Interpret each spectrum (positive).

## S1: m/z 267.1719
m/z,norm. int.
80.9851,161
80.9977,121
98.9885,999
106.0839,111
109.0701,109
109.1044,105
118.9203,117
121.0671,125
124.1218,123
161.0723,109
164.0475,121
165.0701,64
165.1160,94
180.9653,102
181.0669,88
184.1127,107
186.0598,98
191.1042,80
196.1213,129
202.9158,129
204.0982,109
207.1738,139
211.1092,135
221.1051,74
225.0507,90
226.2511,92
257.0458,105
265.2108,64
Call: Best ion formula, uncertain: C12H28O4P+. Some main peaks are unassigned, so the spectrum may be mixed. Eluted at 6.9 min.

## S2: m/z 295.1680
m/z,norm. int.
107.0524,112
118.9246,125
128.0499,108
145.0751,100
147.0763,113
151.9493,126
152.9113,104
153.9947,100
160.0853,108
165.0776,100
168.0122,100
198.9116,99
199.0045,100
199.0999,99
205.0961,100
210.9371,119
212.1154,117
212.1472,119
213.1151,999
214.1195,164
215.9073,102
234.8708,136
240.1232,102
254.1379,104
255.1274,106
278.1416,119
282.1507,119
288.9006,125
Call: Neutral losses: NH3 to 278.1416. Fragments with one fitting formula: 147.0763 C5H11N2O3+. Eluted at 13.3 min.

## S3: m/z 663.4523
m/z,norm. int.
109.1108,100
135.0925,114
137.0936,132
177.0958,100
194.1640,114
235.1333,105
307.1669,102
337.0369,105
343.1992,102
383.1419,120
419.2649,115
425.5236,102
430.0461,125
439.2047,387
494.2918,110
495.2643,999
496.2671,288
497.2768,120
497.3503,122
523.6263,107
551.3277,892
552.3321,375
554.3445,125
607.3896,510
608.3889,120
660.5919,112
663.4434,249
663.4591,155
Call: Likely Tris(2,4-di-tert-butylphenyl)phosphate, CC(C)(C)c1ccc(OP(=O)(Oc2ccc(C(C)(C)C)cc2C(C)(C)C)Oc2ccc(C(C)(C)C)cc2C(C)(C)C)c(C(C)(C)C)c1 or a close isomer (C42H63O4P, [M+H]+). Class: Organic phosphoric acids and derivatives. Eluted at 10.5 min.
Ranked candidates for C42H63O4P [M+H]+: Tris(2,4-di-tert-butylphenyl)phosphate, CC(C)(C)c1ccc(OP(=O)(Oc2ccc(C(C)(C)C)cc2C(C)(C)C)Oc2ccc(C(C)(C)C)cc2C(C)(C)C)c(C(C)(C)C)c1, p=43% | tris(2,6-ditert-butylphenyl) phosphate, CC(C)(C)c1cccc(C(C)(C)C)c1OP(=O)(Oc1c(C(C)(C)C)cccc1C(C)(C)C)Oc1c(C(C)(C)C)cccc1C(C)(C)C, p=5% | not listed, p=52%
Peak assignments: 383.1419 C22H24O4P+ | 439.2047 C26H32O4P+ | 495.2643 C30H40O4P+ (C12H24 lost) | 551.3277 C34H48O4P+ (C8H16 lost) | 607.3896 C38H56O4P+ (C4H8 lost) | 663.4591 precursor

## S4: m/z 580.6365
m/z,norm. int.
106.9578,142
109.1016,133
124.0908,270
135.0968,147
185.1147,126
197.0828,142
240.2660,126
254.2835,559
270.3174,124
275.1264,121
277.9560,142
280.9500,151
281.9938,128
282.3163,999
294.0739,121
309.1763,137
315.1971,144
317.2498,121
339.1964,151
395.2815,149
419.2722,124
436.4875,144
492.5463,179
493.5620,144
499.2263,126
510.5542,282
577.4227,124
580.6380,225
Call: Candidate ion formulas, none certain: C39H82NO+ (37% of fragment height). Fragments with one fitting formula: 109.1016 C8H13+. Eluted at 12.8 min.

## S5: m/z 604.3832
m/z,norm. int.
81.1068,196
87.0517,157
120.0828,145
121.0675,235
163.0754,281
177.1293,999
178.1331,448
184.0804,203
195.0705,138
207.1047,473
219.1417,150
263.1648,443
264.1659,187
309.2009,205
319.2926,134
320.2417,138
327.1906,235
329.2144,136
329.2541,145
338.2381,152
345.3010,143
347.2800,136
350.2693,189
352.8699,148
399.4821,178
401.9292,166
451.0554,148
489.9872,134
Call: Best ion formula, uncertain: C34H54NO8+. This scan alone may not settle the call. Some main peaks are unassigned, so the spectrum may be mixed. Eluted at 7.9 min.

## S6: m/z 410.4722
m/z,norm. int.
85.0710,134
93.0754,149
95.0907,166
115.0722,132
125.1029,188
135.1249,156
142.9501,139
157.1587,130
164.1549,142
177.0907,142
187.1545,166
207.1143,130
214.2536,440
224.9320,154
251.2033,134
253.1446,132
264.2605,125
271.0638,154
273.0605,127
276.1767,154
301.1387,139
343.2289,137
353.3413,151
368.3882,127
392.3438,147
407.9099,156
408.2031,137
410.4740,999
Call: Best ion formula, uncertain: C28H60N+. Some main peaks are unassigned, so the spectrum may be mixed. Eluted at 10.2 min.

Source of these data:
MS platform: maXis
Method: C18 reverse phase, ESI positive, maXis impact HD
Run type: pooled QC
Study: GF vs. SPF Mouse Duodenum
Keywords: duodenum, bile acid, mice
